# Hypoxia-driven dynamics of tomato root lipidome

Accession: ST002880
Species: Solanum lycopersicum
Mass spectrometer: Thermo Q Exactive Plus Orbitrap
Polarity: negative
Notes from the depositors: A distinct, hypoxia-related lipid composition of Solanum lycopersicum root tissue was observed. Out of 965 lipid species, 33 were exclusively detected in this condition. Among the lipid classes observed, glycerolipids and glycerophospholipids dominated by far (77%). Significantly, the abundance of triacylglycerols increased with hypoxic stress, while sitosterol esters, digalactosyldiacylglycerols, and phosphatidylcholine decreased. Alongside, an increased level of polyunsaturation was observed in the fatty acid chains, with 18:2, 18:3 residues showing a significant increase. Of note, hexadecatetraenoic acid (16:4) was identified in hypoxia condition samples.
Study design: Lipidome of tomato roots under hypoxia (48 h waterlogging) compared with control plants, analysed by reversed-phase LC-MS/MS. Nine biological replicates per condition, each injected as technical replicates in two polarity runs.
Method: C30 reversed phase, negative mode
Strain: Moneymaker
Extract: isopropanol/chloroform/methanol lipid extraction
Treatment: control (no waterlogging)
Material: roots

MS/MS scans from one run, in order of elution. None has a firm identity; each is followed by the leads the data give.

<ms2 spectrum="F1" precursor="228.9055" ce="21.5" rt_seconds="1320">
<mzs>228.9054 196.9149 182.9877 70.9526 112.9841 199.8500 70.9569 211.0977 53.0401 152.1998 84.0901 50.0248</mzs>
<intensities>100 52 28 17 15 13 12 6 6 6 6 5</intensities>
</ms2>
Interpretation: Likely inorganic or metal-containing ion. Estimated probability 0.80.

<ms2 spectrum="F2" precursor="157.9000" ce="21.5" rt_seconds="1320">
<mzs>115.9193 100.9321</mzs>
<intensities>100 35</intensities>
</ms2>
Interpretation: Likely inorganic or metal-containing ion. Estimated probability 0.80.

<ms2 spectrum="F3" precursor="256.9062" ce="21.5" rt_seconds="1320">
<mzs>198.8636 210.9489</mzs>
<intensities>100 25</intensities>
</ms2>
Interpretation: Likely inorganic or metal-containing ion. This scan alone may not settle the call. Estimated probability 0.78.

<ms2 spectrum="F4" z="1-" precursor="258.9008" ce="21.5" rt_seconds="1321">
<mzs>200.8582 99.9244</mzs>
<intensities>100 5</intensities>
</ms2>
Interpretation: Likely inorganic or metal-containing ion. This scan alone may not settle the call. Estimated probability 0.78.

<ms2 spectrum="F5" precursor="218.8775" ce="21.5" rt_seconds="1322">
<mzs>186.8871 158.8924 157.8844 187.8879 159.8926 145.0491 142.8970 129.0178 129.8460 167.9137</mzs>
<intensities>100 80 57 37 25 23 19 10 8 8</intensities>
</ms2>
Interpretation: Likely inorganic or metal-containing ion. Estimated probability 0.80.

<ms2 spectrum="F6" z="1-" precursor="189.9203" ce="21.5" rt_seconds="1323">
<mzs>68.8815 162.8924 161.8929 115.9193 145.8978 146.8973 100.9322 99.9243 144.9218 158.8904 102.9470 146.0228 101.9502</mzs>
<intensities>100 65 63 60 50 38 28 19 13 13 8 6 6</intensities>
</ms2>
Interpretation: Likely inorganic or metal-containing ion. Estimated probability 0.80.

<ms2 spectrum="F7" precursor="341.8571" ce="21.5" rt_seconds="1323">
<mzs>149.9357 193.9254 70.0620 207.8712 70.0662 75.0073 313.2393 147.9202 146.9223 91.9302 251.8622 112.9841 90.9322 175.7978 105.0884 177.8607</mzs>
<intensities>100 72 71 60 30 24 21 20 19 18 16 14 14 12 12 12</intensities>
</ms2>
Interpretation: Likely inorganic or metal-containing ion. Estimated probability 0.80.

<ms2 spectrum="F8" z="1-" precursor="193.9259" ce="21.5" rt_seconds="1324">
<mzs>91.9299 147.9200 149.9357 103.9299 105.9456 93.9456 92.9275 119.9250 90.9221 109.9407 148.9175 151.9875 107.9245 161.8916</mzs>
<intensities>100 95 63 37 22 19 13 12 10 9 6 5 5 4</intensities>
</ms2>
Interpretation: Likely inorganic or metal-containing ion. Estimated probability 0.80.

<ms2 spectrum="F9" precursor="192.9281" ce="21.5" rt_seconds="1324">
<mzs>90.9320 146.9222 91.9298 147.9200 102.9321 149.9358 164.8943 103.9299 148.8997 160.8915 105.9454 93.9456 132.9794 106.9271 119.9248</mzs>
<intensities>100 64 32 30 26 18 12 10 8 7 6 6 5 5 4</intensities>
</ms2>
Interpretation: Likely inorganic or metal-containing ion. Estimated probability 0.80.

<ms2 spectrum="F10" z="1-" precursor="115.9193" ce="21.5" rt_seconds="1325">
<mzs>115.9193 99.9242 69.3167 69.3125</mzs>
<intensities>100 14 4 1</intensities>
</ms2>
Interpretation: Likely inorganic or metal-containing ion. This scan alone may not settle the call. Estimated probability 0.78.

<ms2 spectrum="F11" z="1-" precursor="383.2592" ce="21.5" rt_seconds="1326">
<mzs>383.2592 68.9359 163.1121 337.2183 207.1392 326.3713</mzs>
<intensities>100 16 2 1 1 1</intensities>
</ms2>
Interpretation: The ion is C25H35O3-.

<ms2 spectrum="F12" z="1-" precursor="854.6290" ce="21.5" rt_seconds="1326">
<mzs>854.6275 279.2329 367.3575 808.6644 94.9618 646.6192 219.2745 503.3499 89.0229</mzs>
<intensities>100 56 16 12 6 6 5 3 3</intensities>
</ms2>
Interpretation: Tentative composition C48H89NO9P-. Estimated probability 0.66.
Peaks:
  279.2329 C18H31O2-
  367.3575 C24H47O2-
  503.3499 C27H52O6P-
  854.6275 precursor

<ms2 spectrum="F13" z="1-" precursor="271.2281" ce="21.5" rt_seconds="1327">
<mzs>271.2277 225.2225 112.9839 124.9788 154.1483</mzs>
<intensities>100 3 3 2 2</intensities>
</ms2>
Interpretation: The ion is C16H31O3-.

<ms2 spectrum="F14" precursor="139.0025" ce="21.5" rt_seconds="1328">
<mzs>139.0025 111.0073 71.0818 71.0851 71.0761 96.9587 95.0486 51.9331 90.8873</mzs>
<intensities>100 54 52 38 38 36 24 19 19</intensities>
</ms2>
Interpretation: Likely inorganic or metal-containing ion. This scan alone may not settle the call. Estimated probability 0.78. The spectrum may be mixed.

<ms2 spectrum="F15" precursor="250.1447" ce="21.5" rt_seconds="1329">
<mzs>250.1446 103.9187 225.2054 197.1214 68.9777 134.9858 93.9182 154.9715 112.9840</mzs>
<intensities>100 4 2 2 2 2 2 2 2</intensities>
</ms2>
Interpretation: Likely inorganic or metal-containing ion. This scan alone may not settle the call. Estimated probability 0.78.

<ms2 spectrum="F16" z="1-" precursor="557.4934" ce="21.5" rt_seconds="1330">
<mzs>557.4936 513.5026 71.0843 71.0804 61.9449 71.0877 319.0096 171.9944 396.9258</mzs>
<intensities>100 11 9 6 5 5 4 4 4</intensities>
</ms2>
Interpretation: Tentative composition C37H65O3-. This scan alone may not settle the call.

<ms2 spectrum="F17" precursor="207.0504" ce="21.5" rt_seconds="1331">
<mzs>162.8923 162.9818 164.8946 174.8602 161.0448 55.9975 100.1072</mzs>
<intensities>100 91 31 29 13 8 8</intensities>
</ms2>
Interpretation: Likely inorganic or metal-containing ion. Estimated probability 0.80. The spectrum may be mixed.

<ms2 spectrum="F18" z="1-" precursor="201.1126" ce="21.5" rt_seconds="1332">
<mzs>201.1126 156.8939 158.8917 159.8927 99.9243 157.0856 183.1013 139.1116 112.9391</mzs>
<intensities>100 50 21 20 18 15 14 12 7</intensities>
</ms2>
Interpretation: The ion is C10H17O4-. The spectrum may be mixed.

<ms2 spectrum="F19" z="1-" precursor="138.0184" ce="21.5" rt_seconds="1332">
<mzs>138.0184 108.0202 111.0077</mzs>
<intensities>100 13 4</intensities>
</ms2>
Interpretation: Likely inorganic or metal-containing ion. This scan alone may not settle the call. Estimated probability 0.78.

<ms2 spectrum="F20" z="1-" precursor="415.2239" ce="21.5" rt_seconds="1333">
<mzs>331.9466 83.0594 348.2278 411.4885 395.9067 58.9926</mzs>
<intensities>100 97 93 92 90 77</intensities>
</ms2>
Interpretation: Tentative composition C23H31N2O5-. Another ion of the same compound would help confirm this. Much of the strong signal is not assigned to this ion.

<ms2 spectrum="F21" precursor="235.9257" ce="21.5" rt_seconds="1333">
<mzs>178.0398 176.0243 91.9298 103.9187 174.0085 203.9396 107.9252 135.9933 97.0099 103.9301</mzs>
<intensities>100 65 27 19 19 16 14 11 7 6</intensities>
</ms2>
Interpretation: Likely inorganic or metal-containing ion. This scan alone may not settle the call. Estimated probability 0.78.

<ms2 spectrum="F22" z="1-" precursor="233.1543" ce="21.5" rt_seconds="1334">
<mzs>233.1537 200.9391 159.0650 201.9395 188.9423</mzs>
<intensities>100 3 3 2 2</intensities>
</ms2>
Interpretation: Likely inorganic or metal-containing ion. This scan alone may not settle the call. Estimated probability 0.78.
